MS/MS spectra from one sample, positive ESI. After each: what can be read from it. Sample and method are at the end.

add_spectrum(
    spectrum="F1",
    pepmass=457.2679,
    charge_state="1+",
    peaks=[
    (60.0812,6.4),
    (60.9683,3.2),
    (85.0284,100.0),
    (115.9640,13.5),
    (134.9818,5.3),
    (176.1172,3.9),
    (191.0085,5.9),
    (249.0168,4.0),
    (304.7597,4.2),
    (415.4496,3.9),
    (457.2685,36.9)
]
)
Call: Ion formula probably C22H43NaO6P+. Confidence 0.53. tR 8.2 min.
Possible structures for C22H43O6P [M+Na]+ (probability): CCCCCCCCCCCCCCCCCC(=O)OCC1COP(=O)(OC)O1 (in silico) (10%); other (90%)
Annotated peaks: m/z 457.2685 C22H43NaO6P+ precursor; m/z 191.0085 C4H9NaO5P+; m/z 134.9818 CH5NaO4P+; m/z 85.0284 C4H5O2+

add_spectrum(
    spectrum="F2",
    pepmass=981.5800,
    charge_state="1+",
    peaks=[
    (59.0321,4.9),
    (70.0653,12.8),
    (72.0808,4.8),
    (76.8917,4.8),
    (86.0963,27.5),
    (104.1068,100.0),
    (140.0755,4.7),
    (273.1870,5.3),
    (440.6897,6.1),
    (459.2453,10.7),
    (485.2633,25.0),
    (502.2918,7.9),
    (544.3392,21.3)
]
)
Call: Small ions: 104.1068 C5H14NO+, 86.0963 C5H12N+, 70.0653 C4H8N+. Often a marker: 104.1068 (choline), 86.0963 (leucine or isoleucine immonium); isomers are possible. tR 6.4 min.

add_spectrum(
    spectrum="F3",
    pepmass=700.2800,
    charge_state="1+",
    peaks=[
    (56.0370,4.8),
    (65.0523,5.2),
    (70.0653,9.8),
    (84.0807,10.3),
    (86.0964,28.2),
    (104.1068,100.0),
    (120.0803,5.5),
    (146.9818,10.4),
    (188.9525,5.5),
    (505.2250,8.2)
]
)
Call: Small ions: 120.0803 C8H10N+, 104.1068 C5H14NO+, 86.0964 C5H12N+, 84.0807 C5H10N+, 70.0653 C4H8N+. Often a marker: 104.1068 (choline), 86.0964 (leucine or isoleucine immonium); isomers are possible. tR 5.8 min.

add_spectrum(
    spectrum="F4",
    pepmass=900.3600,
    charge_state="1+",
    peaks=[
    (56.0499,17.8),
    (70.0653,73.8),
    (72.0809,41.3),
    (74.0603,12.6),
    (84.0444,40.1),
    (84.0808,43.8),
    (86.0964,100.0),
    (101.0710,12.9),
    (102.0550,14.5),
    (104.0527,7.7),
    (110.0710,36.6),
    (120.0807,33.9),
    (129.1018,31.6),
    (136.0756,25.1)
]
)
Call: Small ions: 136.0756 C8H10NO+, 129.1018 C6H13N2O+, 120.0807 C8H10N+, 110.0710 C5H8N3+, 102.0550 C4H8NO2+, 101.0710 C4H9N2O+, 86.0964 C5H12N+, 84.0808 C5H10N+, 84.0444 C4H6NO+, 74.0603 C3H8NO+, 72.0809 C4H10N+, 70.0653 C4H8N+, 56.0499 C3H6N+. Often a marker: 136.0756 (tyrosine immonium), 120.0807 (phenylalanine immonium), 110.0710 (histidine immonium); isomers are possible. tR 5.4 min.

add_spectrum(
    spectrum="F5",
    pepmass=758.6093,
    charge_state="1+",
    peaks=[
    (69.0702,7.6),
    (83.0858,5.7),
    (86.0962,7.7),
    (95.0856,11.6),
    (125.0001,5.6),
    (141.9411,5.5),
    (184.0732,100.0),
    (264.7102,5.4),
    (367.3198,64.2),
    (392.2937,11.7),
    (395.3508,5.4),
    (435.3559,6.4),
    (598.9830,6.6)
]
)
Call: Small ions: 95.0856 C7H11+, 86.0962 C5H12N+, 83.0858 C6H11+, 69.0702 C5H9+. tR 8.9 min.

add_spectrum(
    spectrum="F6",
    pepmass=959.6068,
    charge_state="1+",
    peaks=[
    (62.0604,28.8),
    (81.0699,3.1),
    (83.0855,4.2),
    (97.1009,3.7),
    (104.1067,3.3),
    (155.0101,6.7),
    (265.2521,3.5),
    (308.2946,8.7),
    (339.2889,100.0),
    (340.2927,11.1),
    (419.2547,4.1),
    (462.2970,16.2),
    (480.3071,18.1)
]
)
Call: Ion formula probably C46H93N2O14P2+. Class: Glycerophospholipids. Confidence 0.78. tR 6.4 min.
Annotated peaks: m/z 480.3071 C23H47NO7P+; m/z 462.2970 C23H45NO6P+; m/z 339.2889 C21H39O3+; m/z 308.2946 C20H38NO+; m/z 155.0101 C3H8O5P+; m/z 83.0855 C6H11+; m/z 62.0604 C2H8NO+

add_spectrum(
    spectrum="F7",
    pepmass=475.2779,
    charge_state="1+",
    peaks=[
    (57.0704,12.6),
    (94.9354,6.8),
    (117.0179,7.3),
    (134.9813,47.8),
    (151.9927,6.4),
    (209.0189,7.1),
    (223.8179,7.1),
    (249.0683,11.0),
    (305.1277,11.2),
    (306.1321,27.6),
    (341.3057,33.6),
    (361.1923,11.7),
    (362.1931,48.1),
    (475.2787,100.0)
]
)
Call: Ion formula C22H45NaO7P+; adduct and structure open. tR 9.0 min.

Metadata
Sample origin: Mus musculus
Acquired on: Q Exactive
Preparation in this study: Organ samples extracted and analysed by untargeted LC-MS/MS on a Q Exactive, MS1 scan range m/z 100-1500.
Run details: material: spleen; sex: female
Title: ABX 3D Mouse Plates 22-28
